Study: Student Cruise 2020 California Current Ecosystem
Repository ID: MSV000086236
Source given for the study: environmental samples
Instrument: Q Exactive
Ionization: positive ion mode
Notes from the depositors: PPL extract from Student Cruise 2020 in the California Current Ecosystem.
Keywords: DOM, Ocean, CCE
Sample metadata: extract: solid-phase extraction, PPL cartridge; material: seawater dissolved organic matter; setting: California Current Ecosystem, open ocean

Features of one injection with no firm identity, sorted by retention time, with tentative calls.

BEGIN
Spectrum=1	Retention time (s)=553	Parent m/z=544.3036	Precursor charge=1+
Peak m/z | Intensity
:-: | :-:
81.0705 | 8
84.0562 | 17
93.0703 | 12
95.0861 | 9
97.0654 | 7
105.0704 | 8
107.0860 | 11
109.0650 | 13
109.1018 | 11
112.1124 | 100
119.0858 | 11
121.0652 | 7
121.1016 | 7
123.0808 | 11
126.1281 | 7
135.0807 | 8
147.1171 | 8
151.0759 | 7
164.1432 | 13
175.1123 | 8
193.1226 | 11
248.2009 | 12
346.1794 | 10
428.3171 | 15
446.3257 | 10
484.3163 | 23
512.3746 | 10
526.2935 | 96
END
By mass alone: 151.0759 C9H11O2+, 147.1171 C11H15+, 135.0807 C9H11O+, 126.1281 C8H16N+, 123.0808 C8H11O+, 121.1016 C9H13+, 121.0652 C8H9O+, 119.0858 C9H11+, 112.1124 C7H14N+, 109.1018 C8H13+, 109.0650 C7H9O+, 107.0860 C8H11+, 105.0704 C8H9+, 97.0654 C6H9O+, 95.0861 C7H11+, 93.0703 C7H9+, 84.0562 C3H6N3+, 81.0705 C6H9+.

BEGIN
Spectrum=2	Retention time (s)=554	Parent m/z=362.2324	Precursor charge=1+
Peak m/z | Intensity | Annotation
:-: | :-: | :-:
79.0548 | 1 | 
88.0398 | 6 | C3H6NO2+
91.0546 | 13 | C7H7+
93.0703 | 2 | 
97.0652 | 1 | 
105.0702 | 7 | C8H9+
107.0858 | 2 | 
129.0699 | 10 | C10H9+
131.0856 | 2 | 
132.0808 | 3 | 
133.0648 | 4 | 
135.1168 | 3 | 
146.0963 | 3 | 
150.0911 | 1 | 
155.1065 | 3 | 
157.0648 | 3 | 
174.0913 | 46 | C11H12NO+ loss of C10H20O3
175.0753 | 6 | C11H11O2+ loss of C10H21NO2
192.1018 | 100 | C11H14NO2+ loss of C10H18O2
210.1123 | 62 | C11H16NO3+ loss of C10H16O
344.2218 | 12 | 
362.2325 | 25 | precursor
END
C21H32NO4+; most likely C21H31NO4 as [M+H]+. No structure assigned. Confidence 0.72.

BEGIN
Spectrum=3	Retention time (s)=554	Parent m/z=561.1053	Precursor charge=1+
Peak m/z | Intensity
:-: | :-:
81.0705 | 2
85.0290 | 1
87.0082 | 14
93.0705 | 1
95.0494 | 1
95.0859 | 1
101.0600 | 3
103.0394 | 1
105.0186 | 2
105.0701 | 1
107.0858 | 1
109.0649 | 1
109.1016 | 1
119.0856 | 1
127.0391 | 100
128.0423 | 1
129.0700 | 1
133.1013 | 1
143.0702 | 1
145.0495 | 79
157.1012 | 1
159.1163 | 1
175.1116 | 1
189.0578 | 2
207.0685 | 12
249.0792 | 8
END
By mass alone: 127.0391 C6H7O3+, 87.0082 C3H3O3+.

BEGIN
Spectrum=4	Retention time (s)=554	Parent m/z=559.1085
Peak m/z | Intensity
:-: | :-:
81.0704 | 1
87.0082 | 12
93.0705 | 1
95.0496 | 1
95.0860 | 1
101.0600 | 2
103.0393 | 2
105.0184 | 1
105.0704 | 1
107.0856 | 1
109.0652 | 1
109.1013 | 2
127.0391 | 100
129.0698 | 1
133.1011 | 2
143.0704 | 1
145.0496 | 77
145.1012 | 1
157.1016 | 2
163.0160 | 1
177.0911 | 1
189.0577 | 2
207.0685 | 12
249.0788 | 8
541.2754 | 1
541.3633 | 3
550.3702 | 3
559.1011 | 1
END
By mass alone: 127.0391 C6H7O3+, 87.0082 C3H3O3+.

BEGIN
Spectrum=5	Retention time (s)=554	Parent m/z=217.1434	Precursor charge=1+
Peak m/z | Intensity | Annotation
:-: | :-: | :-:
79.0549 | 10 | C6H7+ loss of C5H14O4
81.0704 | 7 | C6H9+ loss of C5H12O4
83.0861 | 21 | C6H11+ loss of C5H10O4
91.0547 | 3 | 
93.0704 | 8 | C7H9+ loss of C4H12O4
97.1017 | 74 | C7H13+ loss of C4H8O4
107.0859 | 32 | C8H11+ loss of C3H10O4
117.0700 | 4 | 
119.0859 | 3 | 
125.0963 | 100 | C8H13O+ loss of C3H8O3
129.0697 | 3 | 
131.0857 | 4 | 
135.0805 | 27 | C9H11O+ loss of C2H10O3
143.0854 | 5 | 
143.1067 | 3 | 
153.0910 | 19 | C9H13O2+ loss of C2H8O2
157.1016 | 9 | 
157.1221 | 9 | C9H17O2+ from *CCCCCCCC(=O)OC
161.0957 | 3 | 
171.1015 | 3 | 
171.1167 | 9 | 
175.0754 | 4 | 
175.1118 | 5 | 
185.0960 | 4 | 
185.1170 | 3 | 
189.1277 | 5 | 
199.1115 | 6 | 
203.1277 | 57 | C10H19O4+ loss of CH2
END
Likely Dimethyl azelate, COC(=O)CCCCCCCC(=O)OC (C11H20O4, [M+H]+). Class: Fatty Acyls. Confidence 0.70.
Possible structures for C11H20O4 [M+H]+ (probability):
  Dimethyl azelate, COC(=O)CCCCCCCC(=O)OC, p=70%
  10-Methoxy-10-oxodecanoic acid, COC(=O)CCCCCCCCC(=O)O, p=4%
  something else, p=26%

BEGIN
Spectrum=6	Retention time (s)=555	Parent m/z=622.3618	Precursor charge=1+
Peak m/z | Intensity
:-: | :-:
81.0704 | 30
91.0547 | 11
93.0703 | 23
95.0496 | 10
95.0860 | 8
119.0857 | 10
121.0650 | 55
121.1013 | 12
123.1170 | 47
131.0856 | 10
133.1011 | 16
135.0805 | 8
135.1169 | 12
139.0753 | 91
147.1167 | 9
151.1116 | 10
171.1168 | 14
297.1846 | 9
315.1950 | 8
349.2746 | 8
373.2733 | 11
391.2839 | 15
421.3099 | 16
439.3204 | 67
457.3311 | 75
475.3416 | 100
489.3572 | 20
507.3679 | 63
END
Ion formula probably C30H56NO10S+.

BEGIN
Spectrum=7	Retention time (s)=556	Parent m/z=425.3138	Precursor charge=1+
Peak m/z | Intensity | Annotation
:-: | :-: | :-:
81.0705 | 28 | C6H9+
83.0499 | 23 | C5H7O+
91.0548 | 20 | C7H7+
93.0705 | 23 | C7H9+
95.0861 | 31 | C7H11+
107.0859 | 25 | C8H11+
109.0653 | 26 | C7H9O+
109.1017 | 28 | C8H13+
119.0858 | 34 | C9H11+
121.1015 | 25 | C9H13+
131.0860 | 19 | C10H11+
133.1009 | 21 | C10H13+
135.0807 | 21 | C9H11O+
143.0855 | 19 | C11H11+
145.1010 | 25 | C11H13+
147.0799 | 23 | 
149.0963 | 19 | C10H13O+
159.1171 | 20 | C12H15+
161.0960 | 18 | C11H13O+
171.1169 | 20 | C13H15+
173.1327 | 18 | C13H17+
185.1326 | 19 | C14H17+
189.0913 | 18 | C12H13O2+
255.1371 | 19 | C10H24O5P+ loss of C10H22N2
266.2845 | 25 | C18H36N+ loss of C2H10NO5P
284.2303 | 28 | 
284.2946 | 100 | 
376.1832 | 18 | 
END
C20H46N2O5P+; most likely C20H45N2O5P as [M+H]+. No structure assigned. Confidence 0.87.
Possible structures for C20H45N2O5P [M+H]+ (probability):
  CCCCCCCCCCCCCCCC(O)C(N)COP(=O)(O)OCCN (in silico), p=10%
  something else, p=90%

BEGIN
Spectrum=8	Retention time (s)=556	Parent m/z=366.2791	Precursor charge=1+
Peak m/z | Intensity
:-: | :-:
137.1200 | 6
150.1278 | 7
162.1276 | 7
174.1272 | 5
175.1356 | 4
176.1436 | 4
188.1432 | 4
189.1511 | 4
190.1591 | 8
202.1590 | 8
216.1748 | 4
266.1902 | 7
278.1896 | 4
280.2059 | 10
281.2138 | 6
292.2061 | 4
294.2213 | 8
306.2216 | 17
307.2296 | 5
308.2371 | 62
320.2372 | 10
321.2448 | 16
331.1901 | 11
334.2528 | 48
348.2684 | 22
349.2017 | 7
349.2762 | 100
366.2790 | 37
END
C25H36NO+; most likely C25H35NO as [M+H]+. No structure assigned.

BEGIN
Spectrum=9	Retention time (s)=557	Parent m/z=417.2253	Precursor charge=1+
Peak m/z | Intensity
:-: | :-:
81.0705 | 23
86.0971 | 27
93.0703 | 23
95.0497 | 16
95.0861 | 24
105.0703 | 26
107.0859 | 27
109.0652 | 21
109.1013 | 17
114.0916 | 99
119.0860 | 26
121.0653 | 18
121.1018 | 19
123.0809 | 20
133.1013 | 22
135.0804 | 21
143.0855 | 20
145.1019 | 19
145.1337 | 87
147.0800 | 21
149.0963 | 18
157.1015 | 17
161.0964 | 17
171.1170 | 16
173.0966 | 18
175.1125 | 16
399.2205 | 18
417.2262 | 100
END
By mass alone: 171.1170 C13H15+, 157.1015 C12H13+, 149.0963 C10H13O+, 145.1337 C7H17N2O+, 145.1019 C11H13+, 143.0855 C11H11+, 135.0804 C9H11O+, 133.1013 C10H13+, 123.0809 C8H11O+, 121.1018 C9H13+, 121.0653 C8H9O+, 119.0860 C9H11+, 114.0916 C6H12NO+, 109.1013 C8H13+, 109.0652 C7H9O+, 107.0859 C8H11+, 105.0703 C8H9+, 95.0861 C7H11+, 95.0497 C6H7O+, 93.0703 C7H9+, 86.0971 C5H12N+, 81.0705 C6H9+. Often a marker: 86.0971 (leucine or isoleucine immonium); isomers are possible.

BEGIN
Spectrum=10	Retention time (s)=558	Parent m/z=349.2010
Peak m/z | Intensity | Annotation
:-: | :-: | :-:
81.0705 | 63 | C6H9+
95.0859 | 65 | C7H11+
105.0703 | 58 | C8H9+
107.0859 | 71 | C8H11+
119.0859 | 61 | C9H11+
121.1013 | 60 | C9H13+
133.1013 | 69 | C10H13+
145.1009 | 61 | C11H13+
157.1012 | 70 | C12H13+ loss of C8H16O5
159.1167 | 52 | C12H15+ loss of C8H14O5
169.1008 | 48 | C13H13+ loss of C7H16O5
171.1170 | 62 | C13H15+ loss of C7H14O5
183.1167 | 60 | C14H15+ loss of C6H14O5
187.1118 | 54 | C13H15O+ loss of C7H14O4
201.1277 | 56 | C14H17O+ loss of C6H12O4
211.1481 | 49 | C16H19+ loss of C4H10O5
229.1224 | 63 | C15H17O2+ loss of C5H12O3
243.1378 | 64 | C16H19O2+ loss of C4H10O3
257.1546 | 60 | C17H21O2+ loss of C3H8O3
271.1378 | 57 | 
271.1684 | 78 | 
285.1849 | 66 | C19H25O2+ loss of CH2O2 + H2O
303.1955 | 74 | C19H27O3+ loss of CH2O2
313.1800 | 52 | C20H25O3+ loss of 2 H2O
317.1376 | 53 | 
317.1749 | 64 | C19H25O4+ loss of CH4O
331.1901 | 100 | 
332.1933 | 59 | 
END
C20H29O5+; most likely C20H28O5 as [M+H]+. No structure assigned. Confidence 0.88.

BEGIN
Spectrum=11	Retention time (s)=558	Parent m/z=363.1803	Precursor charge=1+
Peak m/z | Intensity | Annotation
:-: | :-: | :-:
93.0704 | 31 | C7H9+
95.0861 | 30 | C7H11+
105.0701 | 31 | C8H9+
107.0859 | 40 | C8H11+
109.0652 | 30 | C7H9O+
119.0859 | 33 | C9H11+
133.1009 | 29 | C10H13+
135.0804 | 33 | C9H11O+
145.1015 | 33 | C11H13+
155.1066 | 55 | C9H15O2+
156.1104 | 33 | 
157.1011 | 34 | C12H13+
171.1165 | 35 | C13H15+ loss of C7H12O6
173.0967 | 34 | C12H13O+ loss of C8H14O5
183.1168 | 28 | C14H15+ loss of C6H12O6
191.1065 | 31 | C12H15O2+ loss of C8H12O4
211.1119 | 34 | C15H15O+ loss of C5H12O5
225.1275 | 28 | C16H17O+ loss of C4H10O5
243.1385 | 43 | C16H19O2+ loss of C4H8O4
271.1353 | 31 | 
271.1684 | 29 | 
285.1492 | 43 | C18H21O3+ loss of C2H6O3
303.1601 | 30 | C18H23O4+ loss of C2H4O2
313.1810 | 28 | 
331.1501 | 32 | 
345.1707 | 39 | C20H25O5+ loss of H2O
345.2056 | 32 | 
363.1798 | 100 | precursor
END
C20H27O6+; most likely C20H26O6 as [M+H]+. No structure assigned. Confidence 0.73.

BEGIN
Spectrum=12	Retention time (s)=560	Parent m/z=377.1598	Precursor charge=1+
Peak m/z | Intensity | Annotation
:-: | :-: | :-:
109.0651 | 8 | C7H9O+
137.0597 | 9 | C8H9O2+
147.0804 | 9 | C10H11O+
197.0966 | 13 | C14H13O+ loss of C6H12O6
199.1118 | 9 | C14H15O+ loss of C6H10O6
201.0916 | 10 | C13H13O2+ loss of C7H12O5
211.1133 | 11 | C15H15O+ loss of C5H10O6
215.1064 | 9 | C14H15O2+ loss of C6H10O5
225.0912 | 19 | C15H13O2+ loss of C5H12O5
227.1070 | 13 | C15H15O2+ loss of C5H10O5
229.0865 | 13 | C14H13O3+ loss of C6H12O4
239.1070 | 19 | C16H15O2+ loss of C4H10O5
243.1013 | 15 | 
243.1377 | 8 | 
257.1165 | 9 | 
267.1020 | 18 | C17H15O3+ loss of C3H10O4
267.1379 | 10 | C18H19O2+ loss of C2H6O5
285.1129 | 22 | C17H17O4+ loss of C3H8O3
285.1487 | 13 | C18H21O3+ loss of C2H4O4
299.1284 | 18 | C18H19O4+ loss of C2H6O3
299.1644 | 11 | C19H23O3+ loss of CH2O4
303.1235 | 10 | C17H19O5+ loss of C3H6O2
313.1075 | 12 | C18H17O5+ loss of C2H8O2
317.1754 | 10 | 
345.1332 | 100 | C19H21O6+ loss of CH4O
345.1699 | 11 | 
359.1846 | 9 | 
377.1578 | 20 | precursor
END
C20H25O7+; most likely C20H24O7 as [M+H]+. No structure assigned. Confidence 0.89.

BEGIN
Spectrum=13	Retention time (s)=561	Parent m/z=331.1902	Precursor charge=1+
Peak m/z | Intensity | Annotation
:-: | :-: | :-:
81.0705 | 14 | C6H9+
87.0447 | 21 | C4H7O2+
93.0705 | 14 | C7H9+
95.0860 | 12 | C7H11+
98.9847 | 100 | 
105.0702 | 12 | C8H9+
107.0858 | 18 | C8H11+
115.0393 | 18 | C5H7O3+
119.0858 | 15 | C9H11+
121.1015 | 14 | C9H13+
131.0855 | 10 | C10H11+
145.1010 | 13 | C11H13+ loss of C9H14O4
157.1011 | 16 | C12H13+ loss of C8H14O4
159.1166 | 12 | C12H15+ loss of C8H12O4
163.1481 | 11 | C12H19+ loss of C8H8O4
171.1170 | 12 | C13H15+ loss of C7H12O4
183.1170 | 16 | C14H15+ loss of C6H12O4
211.1120 | 14 | C15H15O+ loss of C5H12O3
225.1283 | 14 | C16H17O+ loss of C4H10O3
229.1222 | 12 | C15H17O2+ loss of C5H10O2
253.1587 | 11 | C18H21O+ loss of C2H6O3
271.1334 | 19 | C17H19O3+ loss of C3H8O
271.1696 | 20 | C18H23O2+ loss of C2H4O2
285.1851 | 19 | C19H25O2+ loss of CH2O2
299.1283 | 12 | 
299.1648 | 12 | C19H23O3+ loss of CH4O
313.1801 | 31 | C20H25O3+ loss of H2O
331.1904 | 69 | precursor
END
The ion is C20H27O4+. Confidence 0.99.

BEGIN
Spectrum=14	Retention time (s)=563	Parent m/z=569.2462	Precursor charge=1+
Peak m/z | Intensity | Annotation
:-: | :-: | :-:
79.0548 | 25 | C6H7+
86.0970 | 100 | C5H12N+
97.0111 | 15 | C5H5S+
107.0495 | 58 | C7H7O+
111.0266 | 19 | C6H7S+
139.0211 | 13 | C7H7OS+
141.0368 | 19 | C7H9OS+
142.0685 | 17 | C7H12NS+
146.0093 | 20 | 
153.0657 | 20 | C7H9N2O2+
169.1335 | 14 | C9H17N2O+
172.0251 | 12 | 
173.0089 | 41 | 
185.0379 | 13 | C7H9N2O2S+
192.1383 | 70 | C12H18NO+
194.1539 | 83 | C12H20NO+
214.0355 | 16 | 
220.1332 | 65 | C13H18NO2+
226.1260 | 41 | C12H20NOS+
254.1209 | 26 | C13H20NO2S+
258.0981 | 99 | 
286.0929 | 79 | C11H18N4OS2+•
292.1290 | 24 | 
299.1246 | 40 | 
327.1195 | 37 | C15H23N2O2S2+
355.1146 | 33 | C16H23N2O3S2+
410.1568 | 17 | C19H28N3O3S2+ loss of C7H13NO3
438.1515 | 70 | C20H28N3O4S2+ loss of C6H13NO2
END
C26H41N4O6S2+; most likely C26H40N4O6S2 as [M+H]+. No structure assigned. Confidence 0.79.

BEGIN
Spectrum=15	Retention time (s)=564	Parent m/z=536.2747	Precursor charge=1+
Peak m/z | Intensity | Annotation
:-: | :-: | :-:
81.0706 | 21 | C6H9+
83.0498 | 22 | C5H7O+
93.0702 | 30 | C7H9+
95.0860 | 31 | C7H11+
98.0968 | 42 | C6H12N+
104.1075 | 100 | C5H14NO+
105.0703 | 31 | C8H9+
107.0859 | 27 | C8H11+
109.0652 | 25 | C7H9O+
109.1017 | 23 | C8H13+
119.0856 | 36 | C9H11+
121.1014 | 23 | C9H13+
123.0806 | 21 | C8H11O+
131.0856 | 18 | C10H11+
133.1013 | 26 | C10H13+
135.0810 | 24 | C9H11O+
145.1016 | 28 | C11H13+
149.0964 | 20 | C10H13O+
157.1014 | 20 | C12H13+
159.1171 | 19 | C12H15+
161.0964 | 18 | C11H13O+
173.0966 | 20 | C12H13O+
173.1330 | 21 | C13H17+
187.1124 | 21 | C13H15O+
477.2010 | 54 | 
482.3604 | 18 | 
500.3760 | 29 | 
501.2508 | 21 | 
END
A weak lead: LPC 18:5, C26H44NO7P, [M+Na]+. This scan alone may not settle the call. Confidence 0.51.

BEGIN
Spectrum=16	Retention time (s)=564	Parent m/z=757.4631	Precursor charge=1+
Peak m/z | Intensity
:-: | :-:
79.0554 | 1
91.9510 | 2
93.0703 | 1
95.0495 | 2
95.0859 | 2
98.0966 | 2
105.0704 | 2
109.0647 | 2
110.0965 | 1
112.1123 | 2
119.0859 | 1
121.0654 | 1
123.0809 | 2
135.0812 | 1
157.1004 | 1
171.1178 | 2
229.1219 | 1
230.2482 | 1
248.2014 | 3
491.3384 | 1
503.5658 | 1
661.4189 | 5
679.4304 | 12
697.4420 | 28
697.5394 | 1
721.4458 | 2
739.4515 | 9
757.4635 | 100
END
C42H65N2O10+; most likely C42H64N2O10 as [M+H]+. No structure assigned.

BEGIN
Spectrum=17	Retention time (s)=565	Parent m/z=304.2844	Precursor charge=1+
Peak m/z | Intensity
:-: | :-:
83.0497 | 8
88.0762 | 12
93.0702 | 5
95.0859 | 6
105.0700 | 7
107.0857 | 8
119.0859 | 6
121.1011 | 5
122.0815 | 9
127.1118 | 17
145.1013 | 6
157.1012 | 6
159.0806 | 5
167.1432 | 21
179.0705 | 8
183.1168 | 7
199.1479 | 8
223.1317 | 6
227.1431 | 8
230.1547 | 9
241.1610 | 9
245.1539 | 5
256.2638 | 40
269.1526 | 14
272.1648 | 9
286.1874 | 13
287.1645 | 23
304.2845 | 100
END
Ion formula probably C17H38NO3+.

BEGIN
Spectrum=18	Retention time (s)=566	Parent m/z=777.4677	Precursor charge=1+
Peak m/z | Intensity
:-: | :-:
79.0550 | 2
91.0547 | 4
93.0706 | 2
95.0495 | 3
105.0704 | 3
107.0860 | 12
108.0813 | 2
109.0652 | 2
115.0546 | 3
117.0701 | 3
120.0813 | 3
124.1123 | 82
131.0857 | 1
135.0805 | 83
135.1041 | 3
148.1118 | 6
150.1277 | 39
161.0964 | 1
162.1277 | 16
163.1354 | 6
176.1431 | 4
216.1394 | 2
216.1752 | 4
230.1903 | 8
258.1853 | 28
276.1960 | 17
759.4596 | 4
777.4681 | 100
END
By mass alone: 150.1277 C10H16N+, 135.0805 C9H11O+, 124.1123 C8H14N+, 107.0860 C8H11+, 91.0547 C7H7+.

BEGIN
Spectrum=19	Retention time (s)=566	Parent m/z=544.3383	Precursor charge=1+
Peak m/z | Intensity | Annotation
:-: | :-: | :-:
81.0705 | 13 | C6H9+
84.0562 | 43 | C3H6N3+
91.0547 | 11 | C7H7+
93.0704 | 23 | C7H9+
95.0497 | 11 | C6H7O+
95.0861 | 13 | C7H11+
97.0652 | 13 | C6H9O+
105.0703 | 18 | C8H9+
107.0860 | 22 | C8H11+
109.0652 | 17 | C7H9O+
109.1015 | 10 | C8H13+
119.0859 | 14 | C9H11+
121.1012 | 11 | C9H13+
123.0806 | 12 | C8H11O+
133.1011 | 18 | C10H13+
135.1169 | 10 | C10H15+
145.1014 | 13 | C11H13+
147.0806 | 14 | C10H11O+
147.1167 | 10 | C11H15+
149.0964 | 15 | C10H13O+
159.1172 | 10 | C12H15+
165.0909 | 10 | C10H13O2+
182.1541 | 40 | C11H20NO+
215.1064 | 11 | 
350.2068 | 24 | 
484.3173 | 56 | C28H42N3O4+ loss of C2H4O2
512.3735 | 10 | 
544.3387 | 100 | precursor
END
C30H46N3O6+; most likely C30H45N3O6 as [M+H]+. No structure assigned. This scan alone may not settle the call. Confidence 0.73.
